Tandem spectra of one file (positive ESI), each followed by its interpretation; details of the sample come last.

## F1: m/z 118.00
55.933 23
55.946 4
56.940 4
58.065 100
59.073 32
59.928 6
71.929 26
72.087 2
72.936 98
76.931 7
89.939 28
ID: Likely inorganic or metal-containing ion. Estimated probability 0.80. Retention time: 9.8 min.

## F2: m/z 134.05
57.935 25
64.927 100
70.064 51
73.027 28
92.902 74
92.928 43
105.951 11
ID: Likely inorganic or metal-containing ion. This scan alone may not settle the call. Estimated probability 0.78. Retention time: 9.8 min.

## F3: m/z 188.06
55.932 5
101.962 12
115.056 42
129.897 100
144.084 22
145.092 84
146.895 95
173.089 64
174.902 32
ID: Likely inorganic or metal-containing ion. This scan alone may not settle the call. Estimated probability 0.78. Retention time: 9.8 min.

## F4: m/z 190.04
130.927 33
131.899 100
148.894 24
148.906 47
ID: Likely inorganic or metal-containing ion. This scan alone may not settle the call. Estimated probability 0.78. Retention time: 9.8 min.

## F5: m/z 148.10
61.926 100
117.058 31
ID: Likely inorganic or metal-containing ion. This scan alone may not settle the call. Estimated probability 0.78. Retention time: 9.8 min.

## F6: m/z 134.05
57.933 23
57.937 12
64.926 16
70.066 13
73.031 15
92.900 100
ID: Likely inorganic or metal-containing ion. Estimated probability 0.80. Retention time: 9.8 min.

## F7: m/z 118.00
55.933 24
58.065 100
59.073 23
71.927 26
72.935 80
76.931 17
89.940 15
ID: Likely inorganic or metal-containing ion. Estimated probability 0.80. Retention time: 9.8 min.

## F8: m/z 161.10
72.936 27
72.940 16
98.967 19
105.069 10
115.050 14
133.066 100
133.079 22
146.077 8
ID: Likely inorganic or metal-containing ion. This scan alone may not settle the call. Estimated probability 0.78. Retention time: 9.8 min.

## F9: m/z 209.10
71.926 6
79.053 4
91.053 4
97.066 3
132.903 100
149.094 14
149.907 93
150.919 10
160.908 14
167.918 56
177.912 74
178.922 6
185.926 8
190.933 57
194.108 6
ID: Likely inorganic or metal-containing ion. Estimated probability 0.80. Retention time: 9.8 min.

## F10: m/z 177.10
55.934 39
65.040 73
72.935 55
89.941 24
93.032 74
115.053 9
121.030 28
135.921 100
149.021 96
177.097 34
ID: Likely inorganic or metal-containing ion. This scan alone may not settle the call. Estimated probability 0.78. Retention time: 9.8 min.

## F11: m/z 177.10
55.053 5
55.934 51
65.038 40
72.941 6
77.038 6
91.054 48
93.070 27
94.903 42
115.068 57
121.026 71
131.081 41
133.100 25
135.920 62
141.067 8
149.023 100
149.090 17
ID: Likely inorganic or metal-containing ion. This scan alone may not settle the call. Estimated probability 0.78. Retention time: 9.8 min.

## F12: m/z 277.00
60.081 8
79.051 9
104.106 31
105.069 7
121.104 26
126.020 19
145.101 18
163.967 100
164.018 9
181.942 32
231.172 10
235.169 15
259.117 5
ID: Likely inorganic or metal-containing ion. This scan alone may not settle the call. Estimated probability 0.78. Retention time: 9.8 min.

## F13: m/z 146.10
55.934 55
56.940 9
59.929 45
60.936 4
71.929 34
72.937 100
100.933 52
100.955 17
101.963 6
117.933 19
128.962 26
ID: Likely inorganic or metal-containing ion. Estimated probability 0.80. Retention time: 9.8 min.

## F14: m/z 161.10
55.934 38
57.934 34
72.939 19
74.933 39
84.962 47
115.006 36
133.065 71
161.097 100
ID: Likely inorganic or metal-containing ion. This scan alone may not settle the call. Estimated probability 0.78. Retention time: 9.8 min.

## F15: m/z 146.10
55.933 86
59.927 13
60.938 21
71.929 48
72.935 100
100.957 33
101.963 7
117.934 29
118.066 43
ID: Likely inorganic or metal-containing ion. This scan alone may not settle the call. Estimated probability 0.78. Retention time: 9.8 min.

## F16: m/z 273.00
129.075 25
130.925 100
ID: Likely inorganic or metal-containing ion. This scan alone may not settle the call. Estimated probability 0.78. Retention time: 9.8 min.

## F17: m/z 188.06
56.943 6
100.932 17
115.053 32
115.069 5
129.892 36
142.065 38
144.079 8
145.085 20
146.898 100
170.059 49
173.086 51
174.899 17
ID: Likely inorganic or metal-containing ion. This scan alone may not settle the call. Estimated probability 0.78. Retention time: 9.8 min.

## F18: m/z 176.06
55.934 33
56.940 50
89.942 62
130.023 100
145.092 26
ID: Likely inorganic or metal-containing ion. This scan alone may not settle the call. Estimated probability 0.78. Retention time: 9.8 min.

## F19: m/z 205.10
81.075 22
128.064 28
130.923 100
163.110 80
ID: Likely inorganic or metal-containing ion. This scan alone may not settle the call. Estimated probability 0.78. Retention time: 9.8 min.

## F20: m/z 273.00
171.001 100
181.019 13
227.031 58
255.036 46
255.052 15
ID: Likely inorganic or metal-containing ion. This scan alone may not settle the call. Estimated probability 0.78. Retention time: 9.8 min.

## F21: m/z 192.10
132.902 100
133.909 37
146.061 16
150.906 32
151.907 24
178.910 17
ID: Likely inorganic or metal-containing ion. Estimated probability 0.80. Retention time: 9.8 min.

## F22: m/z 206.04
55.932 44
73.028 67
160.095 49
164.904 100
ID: Likely inorganic or metal-containing ion. This scan alone may not settle the call. Estimated probability 0.78. Retention time: 9.8 min.

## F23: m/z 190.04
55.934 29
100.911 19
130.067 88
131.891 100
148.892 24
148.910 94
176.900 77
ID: Likely inorganic or metal-containing ion. This scan alone may not settle the call. Estimated probability 0.78. Retention time: 9.8 min.

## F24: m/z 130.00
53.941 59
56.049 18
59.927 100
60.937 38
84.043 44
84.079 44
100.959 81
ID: Likely inorganic or metal-containing ion. Estimated probability 0.80. Retention time: 9.8 min.

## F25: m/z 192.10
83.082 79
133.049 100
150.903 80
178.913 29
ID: Likely inorganic or metal-containing ion. This scan alone may not settle the call. Estimated probability 0.78. Retention time: 9.8 min.

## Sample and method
Species: Mus musculus
Instrument: ABI Sciex 5600 TripleTOF
Material: serum
Genotype: Ahr knockout (Ahr-/-)
Treatment: none (chow diet)
Sample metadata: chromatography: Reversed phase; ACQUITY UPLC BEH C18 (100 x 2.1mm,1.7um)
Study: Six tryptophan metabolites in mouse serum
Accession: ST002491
